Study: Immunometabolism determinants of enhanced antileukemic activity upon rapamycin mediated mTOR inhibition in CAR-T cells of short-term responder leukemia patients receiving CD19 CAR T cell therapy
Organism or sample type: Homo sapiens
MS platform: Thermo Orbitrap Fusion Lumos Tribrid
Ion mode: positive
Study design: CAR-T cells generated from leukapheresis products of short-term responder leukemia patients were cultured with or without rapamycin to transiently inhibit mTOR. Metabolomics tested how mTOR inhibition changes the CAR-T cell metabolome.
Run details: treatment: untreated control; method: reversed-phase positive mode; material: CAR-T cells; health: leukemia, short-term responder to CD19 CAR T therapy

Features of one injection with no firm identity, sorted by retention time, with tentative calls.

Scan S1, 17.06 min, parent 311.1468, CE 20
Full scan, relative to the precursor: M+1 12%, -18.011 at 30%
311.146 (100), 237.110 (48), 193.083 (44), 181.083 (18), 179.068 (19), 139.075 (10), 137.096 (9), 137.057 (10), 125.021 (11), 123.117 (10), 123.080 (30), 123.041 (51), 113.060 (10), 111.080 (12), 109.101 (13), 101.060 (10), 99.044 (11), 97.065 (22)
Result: Likely formula C14H24O6 ([M+Na]+, ion C14H24NaO6+). Estimated probability 0.81.
Peak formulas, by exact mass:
m/z 97.065 C6H9O+
m/z 99.044 C5H7O2+
m/z 101.060 C5H9O2+
m/z 109.101 C8H13+
m/z 111.080 C7H11O+
m/z 113.060 C6H9O2+
m/z 123.041 C5H8NaO2+
m/z 123.080 C8H11O+
m/z 123.117 C9H15+
m/z 125.021 C4H6NaO3+
m/z 137.057 C6H10NaO2+
m/z 137.096 C9H13O+
m/z 139.075 C8H11O2+
m/z 179.068 C8H12NaO3+
m/z 181.083 C8H14NaO3+
m/z 193.083 C9H14NaO3+
m/z 237.110 C11H18NaO4+
m/z 311.146 precursor

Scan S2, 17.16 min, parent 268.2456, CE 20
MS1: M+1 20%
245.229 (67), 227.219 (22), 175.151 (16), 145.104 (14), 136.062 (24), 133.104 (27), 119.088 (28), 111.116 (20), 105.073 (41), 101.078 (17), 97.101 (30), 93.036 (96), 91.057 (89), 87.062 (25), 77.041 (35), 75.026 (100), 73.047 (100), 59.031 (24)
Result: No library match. Formula: undetermined.

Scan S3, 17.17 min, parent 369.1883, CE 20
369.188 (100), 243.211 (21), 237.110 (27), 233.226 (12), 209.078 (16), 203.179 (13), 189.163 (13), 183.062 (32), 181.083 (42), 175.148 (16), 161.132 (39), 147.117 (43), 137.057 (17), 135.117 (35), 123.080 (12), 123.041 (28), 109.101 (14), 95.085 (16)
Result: Likely formula C17H30O7 ([M+Na]+, ion C17H30NaO7+). A better scan would help confirm this. Estimated probability 0.83. The spectrum may be mixed.
Peak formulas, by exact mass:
m/z 95.085 C7H11+
m/z 109.101 C8H13+
m/z 123.041 C5H8NaO2+
m/z 123.080 C8H11O+
m/z 135.117 C10H15+
m/z 137.057 C6H10NaO2+
m/z 147.117 C11H15+
m/z 161.132 C12H17+
m/z 175.148 C13H19+
m/z 181.083 C8H14NaO3+
m/z 183.062 C7H12NaO4+
m/z 189.163 C14H21+
m/z 203.179 C15H23+
m/z 209.078 C9H14NaO4+
m/z 237.110 C11H18NaO4+
m/z 369.188 precursor

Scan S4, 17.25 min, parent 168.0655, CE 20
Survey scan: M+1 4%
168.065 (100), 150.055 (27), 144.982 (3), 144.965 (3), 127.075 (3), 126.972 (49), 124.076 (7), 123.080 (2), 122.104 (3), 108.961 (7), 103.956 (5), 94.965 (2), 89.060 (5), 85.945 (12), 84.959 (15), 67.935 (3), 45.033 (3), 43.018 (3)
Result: The ion is C8H10NO3+.

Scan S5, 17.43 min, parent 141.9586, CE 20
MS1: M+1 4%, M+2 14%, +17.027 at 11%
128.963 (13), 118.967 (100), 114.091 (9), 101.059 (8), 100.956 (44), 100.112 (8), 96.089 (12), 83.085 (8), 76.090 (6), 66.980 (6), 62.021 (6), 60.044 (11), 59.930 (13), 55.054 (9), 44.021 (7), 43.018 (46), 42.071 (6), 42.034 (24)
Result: Reads as metal adduct ion. Estimated probability 0.54.

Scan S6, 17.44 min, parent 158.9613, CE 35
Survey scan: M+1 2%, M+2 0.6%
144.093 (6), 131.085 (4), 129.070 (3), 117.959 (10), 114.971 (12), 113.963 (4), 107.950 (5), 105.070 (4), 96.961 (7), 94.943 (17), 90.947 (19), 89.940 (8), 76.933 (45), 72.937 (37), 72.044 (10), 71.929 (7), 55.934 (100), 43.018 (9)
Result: Reads as inorganic or metal-containing ion. Estimated probability 0.80.

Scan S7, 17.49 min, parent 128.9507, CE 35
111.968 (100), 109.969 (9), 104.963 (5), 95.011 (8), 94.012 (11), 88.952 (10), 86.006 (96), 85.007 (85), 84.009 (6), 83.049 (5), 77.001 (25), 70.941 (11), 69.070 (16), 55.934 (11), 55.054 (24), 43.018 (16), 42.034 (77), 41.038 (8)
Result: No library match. Formula: undetermined.

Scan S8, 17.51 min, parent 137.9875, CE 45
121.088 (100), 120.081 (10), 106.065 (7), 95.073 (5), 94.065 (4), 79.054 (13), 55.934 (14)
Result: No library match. Formula: undetermined. The spectrum may be mixed.
